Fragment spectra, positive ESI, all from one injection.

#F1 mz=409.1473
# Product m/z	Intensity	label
207.0627	0.30	C9H12NaO4+
225.0732	0.27	C9H14NaO5+ (loss of C9H12O4)
391.1361	0.55	C18H24NaO8+ (loss of H2O)
409.1467	1.00	precursor
-> Ion C18H26NaO9+, likely [M+Na]+ of C18H26O9; structure open. Confidence 0.82. It comes off at 134 s.

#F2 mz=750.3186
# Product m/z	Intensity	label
61.0055	0.03
93.0707	0.07	C7H9+
121.0649	0.25	C8H9O+
123.0443	0.04	C7H7O2+
127.0392	0.06	C6H7O3+
131.0493	0.11	C9H7O+
148.0483	0.04
149.0598	1.00	C9H9O2+
167.0705	0.79	C9H11O3+
173.0443	0.11	C7H9O5+
191.0553	0.12	C7H11O6+
223.1138	0.05
241.2037	0.04
251.8596	0.04
258.0171	0.04
283.1183	0.05	C14H19O6+
311.1123	0.21	C15H19O7+
315.1217	0.11	C18H19O5+
329.1231	0.10	C15H21O8+
346.1364	0.05
447.8526	0.04
-> Best ion formula, uncertain: C33H52NO18+. Confidence 0.55. It comes off at 135 s.

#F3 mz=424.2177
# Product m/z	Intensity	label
85.0292	0.06	C4H5O2+
93.0704	0.11	C7H9+
95.0496	0.10	C6H7O+
103.0396	0.04	C4H7O3+
121.0650	0.41	C8H9O+
123.0441	0.10	C7H7O2+
127.0393	0.16	C6H7O3+
131.0490	0.08	C9H7O+
139.0752	0.07	C8H11O2+
145.0498	0.06	C6H9O4+
149.0598	1.00	C9H9O2+
159.0651	0.05	C7H11O4+
163.0749	0.21	C10H11O2+
167.0701	0.51	C9H11O3+
173.0442	0.07	C7H9O5+
173.1143	0.04
181.0863	0.04	C10H13O3+
205.0710	0.18	C8H13O6+
207.0626	0.05
212.1274	0.05	C11H18NO3+
227.0898	0.05
240.0921	0.05
283.1176	0.04
293.1003	0.05
311.1116	0.06	C15H19O7+ (loss of C3H15NO3)
325.1269	0.04
392.1397	0.07
406.1900	0.11
-> Best ion formula, uncertain: C18H34NO10+. Confidence 0.80. It comes off at 116 s.

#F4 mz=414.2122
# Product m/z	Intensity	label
93.0703	0.08	C7H9+
95.0496	0.05	C6H7O+
103.0548	0.03
107.0495	0.03
121.0649	0.27	C8H9O+
123.0444	0.08	C7H7O2+
131.0493	0.04
149.0597	1.00	C9H9O2+
167.0703	0.55	C9H11O3+
185.0807	0.03
212.1286	0.07	C11H18NO3+
251.1069	0.02
269.1178	0.02
-> Best ion formula, uncertain: C20H32NO8+. Confidence 0.73. It comes off at 122 s.

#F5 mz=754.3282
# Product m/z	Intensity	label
93.0704	0.05	C7H9+
121.0649	0.30	C8H9O+
123.0447	0.04
131.0491	0.12	C9H7O+
149.0597	1.00	C9H9O2+
167.0702	0.91	C9H11O3+
195.0650	0.02
223.1115	0.04	C16H15O+
240.9299	0.02
241.1219	0.05	C16H17O2+
251.1064	0.04
269.1168	0.10	C17H17O3+
287.1280	0.05	C17H19O4+
297.1121	0.12	C18H17O4+
315.1233	0.13	C18H19O5+
333.1334	0.05	C18H21O6+
-> Ion C36H52NO16+, likely [M+NH4]+ of C36H48O16; structure open. Confidence 0.82. It comes off at 119 s.

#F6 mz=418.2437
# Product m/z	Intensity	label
93.0704	0.06	C7H9+
95.0496	0.04
107.0497	0.03
107.0858	0.04
121.0650	0.19	C8H9O+
123.0443	0.07	C7H7O2+
125.0962	0.02
131.0494	0.04
135.0805	0.62	C9H11O+
149.0597	1.00	C9H9O2+
153.0910	0.43	C9H13O2+
167.0703	0.57	C9H11O3+
189.1121	0.04
212.1280	0.04	C11H18NO3+
234.1697	0.03
-> Ion C20H36NO8+, likely [M+NH4]+ of C20H32O8; structure open. Confidence 0.82. It comes off at 141 s.

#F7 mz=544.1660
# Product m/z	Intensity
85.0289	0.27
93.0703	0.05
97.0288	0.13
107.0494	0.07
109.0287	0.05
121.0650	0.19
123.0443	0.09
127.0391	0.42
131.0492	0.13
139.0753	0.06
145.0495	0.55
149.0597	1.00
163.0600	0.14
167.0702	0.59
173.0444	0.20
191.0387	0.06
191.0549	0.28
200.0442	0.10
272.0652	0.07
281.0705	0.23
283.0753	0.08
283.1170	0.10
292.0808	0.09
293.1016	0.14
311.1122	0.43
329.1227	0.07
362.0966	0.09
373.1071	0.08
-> Low-mass fragments fit 127.0391 C6H7O3+, 123.0443 C7H7O2+, 121.0650 C8H9O+, 109.0287 C6H5O2+, 107.0494 C7H7O+, 97.0288 C5H5O2+, 93.0703 C7H9+, 85.0289 C4H5O2+. It comes off at 112 s.

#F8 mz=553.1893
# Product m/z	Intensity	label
93.0704	0.02
121.0653	0.05	C8H9O+
149.0596	0.14	C9H9O2+
150.0631	0.03
156.9966	0.02
167.0704	0.10	C9H11O3+
168.0732	0.01
241.8128	0.01
263.7950	0.01
369.1155	0.60	C15H22NaO9+ (loss of C9H12O4)
387.1271	0.02
553.1892	1.00	precursor
-> Ion C24H34NaO13+, likely [M+Na]+ of C24H34O13; structure open. Another ion of the same compound would help confirm this. Confidence 0.89. It comes off at 119 s.

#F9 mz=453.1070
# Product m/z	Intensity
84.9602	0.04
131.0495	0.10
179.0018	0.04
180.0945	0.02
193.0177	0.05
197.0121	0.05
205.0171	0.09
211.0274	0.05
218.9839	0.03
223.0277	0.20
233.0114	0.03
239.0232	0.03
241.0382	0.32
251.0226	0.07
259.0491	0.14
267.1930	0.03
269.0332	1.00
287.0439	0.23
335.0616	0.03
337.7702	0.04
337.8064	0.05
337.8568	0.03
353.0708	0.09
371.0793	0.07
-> Formula candidates: C17H25O12S+ (score 0.58, explains 84%). Under C17H25O12S+: fragment formulas: 371.0793 C16H19O8S+, 287.0439 C8H15O9S+, 269.0332 C8H13O8S+, 259.0491 C7H15O8S+, 251.0226 C8H11O7S+, 241.0382 C7H13O7S+, 223.0277 C7H11O6S+, 211.0274 C6H11O6S+, 205.0171 C7H9O5S+, 197.0121 C5H9O6S+, 131.0495 C9H7O+. It comes off at 127 s.

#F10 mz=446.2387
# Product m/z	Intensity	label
79.0549	0.03
93.0703	0.09	C7H9+
95.0496	0.05	C6H7O+
103.0547	0.02
105.0703	0.04
121.0650	0.39	C8H9O+
123.0442	0.07	C7H7O2+
131.0491	0.04
139.0752	0.03
149.0598	1.00	C9H9O2+
151.0754	0.02
153.0911	0.03
163.0755	0.18	C10H11O2+
167.0703	0.88	C9H11O3+
181.0859	0.22	C10H13O3+
194.1172	0.03
199.0969	0.04
212.1280	0.05	C11H18NO3+
223.1121	0.02
244.1546	0.02
269.1155	0.03
297.1109	0.02
315.1221	0.03
-> Ion C21H36NO9+, likely [M+NH4]+ of C21H32O9; structure open. Class: Prenol lipids. Confidence 0.79. It comes off at 117 s.

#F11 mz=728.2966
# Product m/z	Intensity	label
107.0495	0.04	C7H7O+
109.0287	0.03
121.0649	0.20	C8H9O+
123.0443	0.06	C7H7O2+
127.0390	0.16	C6H7O3+
131.0492	0.29	C9H7O+
139.0754	0.04
145.0495	0.12	C6H9O4+
149.0597	1.00	C9H9O2+
163.0598	0.03
167.0702	0.54	C9H11O3+
173.0444	0.18	C7H9O5+
191.0549	0.30	C7H11O6+
265.1077	0.04	C14H17O5+
275.0915	0.03
283.0758	0.11	C20H11O2+
283.1176	0.11	C14H19O6+
293.1018	0.20	C15H17O6+
297.1129	0.04
311.1122	0.63	C15H19O7+
315.1231	0.04	C18H19O5+
329.1227	0.18	C15H21O8+
373.1072	0.02
375.1129	0.06	C12H23O13+
454.1339	0.03
459.1646	0.04
473.1625	0.04
477.1771	0.03
-> Ion C30H50NO19+, likely [M+NH4]+ of C30H46O19; structure open. Another ion of the same compound would help confirm this. Confidence 0.89. It comes off at 115 s.

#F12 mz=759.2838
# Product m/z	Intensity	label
207.0625	0.17	C9H12NaO4+
303.0497	0.51	C15H11O7+
303.0823	0.03
391.1361	1.00	C18H24NaO8+
465.1035	0.08	C21H21O12+
537.3590	0.02
575.2096	0.58	C27H36NaO12+ (loss of C9H12O4)
759.2834	0.40	precursor
-> Best ion formula, uncertain: C36H48NaO16+. Confidence 0.63. It comes off at 119 s.

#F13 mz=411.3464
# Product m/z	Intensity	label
50.9702	0.03
54.9636	0.04
57.0707	0.35	C4H9+
58.9594	0.03
67.0548	0.09	C5H7+
69.0707	0.08	C5H9+
71.0861	0.31	C5H11+
81.0705	0.25	C6H9+
83.0862	0.23	C6H11+
85.1017	0.19	C6H13+
95.0858	0.33	C7H11+
97.1017	0.24	C7H13+
109.1014	0.21	C8H13+
111.1169	0.11	C8H15+
111.1419	0.04
123.1168	0.14	C9H15+
125.1326	0.09	C9H17+
134.8735	0.04
137.1324	0.05	C10H17+
147.9373	0.04
231.8111	0.05
313.3079	0.06
321.2997	0.06
337.8872	0.10
337.9282	0.12
384.8407	0.05
411.3463	1.00	precursor
-> Best ion formula, uncertain: C25H47O4+. It comes off at 37 s.

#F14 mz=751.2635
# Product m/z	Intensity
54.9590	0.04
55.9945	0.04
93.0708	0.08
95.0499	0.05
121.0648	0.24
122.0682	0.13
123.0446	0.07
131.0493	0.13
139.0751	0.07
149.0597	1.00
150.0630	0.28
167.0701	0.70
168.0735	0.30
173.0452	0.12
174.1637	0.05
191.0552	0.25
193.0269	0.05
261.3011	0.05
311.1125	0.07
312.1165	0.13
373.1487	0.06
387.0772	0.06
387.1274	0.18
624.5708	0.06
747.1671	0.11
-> Low-mass fragments fit 123.0446 C7H7O2+, 121.0648 C8H9O+, 95.0499 C6H7O+. It comes off at 134 s.

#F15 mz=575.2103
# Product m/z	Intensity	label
207.0627	0.17	C9H12NaO4+
391.1361	1.00	C18H24NaO8+ (loss of C9H12O4)
575.2095	0.82	precursor
-> Ion C27H36NaO12+, likely [M+Na]+ of C27H36O12; structure open. Class: Carboxylic acids and derivatives. Confidence 0.97. It comes off at 131 s.

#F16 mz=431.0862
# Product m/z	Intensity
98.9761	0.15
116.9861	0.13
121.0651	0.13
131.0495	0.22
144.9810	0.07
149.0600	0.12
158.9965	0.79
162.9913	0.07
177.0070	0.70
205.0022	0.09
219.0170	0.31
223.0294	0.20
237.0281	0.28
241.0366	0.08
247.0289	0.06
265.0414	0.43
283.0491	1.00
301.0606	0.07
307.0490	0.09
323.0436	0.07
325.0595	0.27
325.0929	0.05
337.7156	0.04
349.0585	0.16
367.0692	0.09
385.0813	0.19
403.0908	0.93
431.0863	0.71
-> Precursor loses CO to 403.0908, CH2O2 to 385.0813. Low-mass fragments fit 121.0651 C8H9O+. Formula candidates: C15H19N4O9S+ (score 0.15, explains 96%). It comes off at 144 s.

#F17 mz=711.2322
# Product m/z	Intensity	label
73.8757	0.04
85.0292	0.04	C4H5O2+
95.1323	0.04
185.0429	0.06	C6H10NaO5+
190.8642	0.05
241.7979	0.04
263.8058	0.04
287.2502	0.05
363.2255	0.04
365.1058	0.36	C12H22NaO11+
369.1158	0.20	C15H22NaO9+
531.1680	0.32	C21H32NaO14+ (loss of C6H12O6)
549.1785	0.47	C21H34NaO15+ (loss of C6H10O5)
672.2843	0.06
711.2311	1.00	precursor
-> Best ion formula, uncertain: C27H44NaO20+. Confidence 0.75. It comes off at 110 s.

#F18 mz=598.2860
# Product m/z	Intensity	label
82.8713	0.06
93.0708	0.06	C7H9+
121.0650	0.25	C8H9O+
123.0442	0.08	C7H7O2+
131.0491	0.07	C9H7O+
149.0596	1.00	C9H9O2+
167.0701	0.68	C9H11O3+
172.8585	0.05
212.1270	0.08
247.9365	0.06
258.2728	0.07
260.2893	0.06
315.1246	0.10	C21H17NO2+•
329.9377	0.06
337.7599	0.07
396.1944	0.06
473.2759	0.06	C24H41O9+ (loss of C5H3NO3)
480.5361	0.07
550.7181	0.07
-> Best ion formula, uncertain: C29H44NO12+. Confidence 0.50. It comes off at 122 s.

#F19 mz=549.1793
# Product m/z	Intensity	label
93.0703	0.10	C7H9+
94.0738	0.04
95.0496	0.05	C6H7O+
103.0546	0.04	C8H7+
104.0579	0.03
105.0702	0.02
109.0281	0.02
119.0495	0.05	C8H7O+
121.0649	0.27	C8H9O+
122.0684	0.09
123.0441	0.07	C7H7O2+
127.0392	0.04
131.0494	0.22	C9H7O+
132.0525	0.09
149.0597	1.00	C9H9O2+
150.0632	0.56
167.0703	0.38	C9H11O3+
168.0736	0.12
173.0444	0.07	C7H9O5+
185.2210	0.03
191.0545	0.04	C7H11O6+
192.0573	0.04
293.1017	0.03
298.1154	0.03
365.1055	0.09	C12H22NaO11+ (loss of C9H12O4)
369.1152	0.11	C15H22NaO9+ (loss of C6H12O6)
387.1264	0.12	C15H24NaO10+ (loss of C6H10O5)
549.1838	0.35	precursor
-> Ion C21H34NaO15+, likely [M+Na]+ of C21H34O15; structure open. This scan alone may not settle the call. Confidence 0.91. It comes off at 116 s.

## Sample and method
Species: Aucuba japonica
Acquired on: Orbitrap Fusion
Setting: botanical garden, adult live plants
Material: leaf
Dataset: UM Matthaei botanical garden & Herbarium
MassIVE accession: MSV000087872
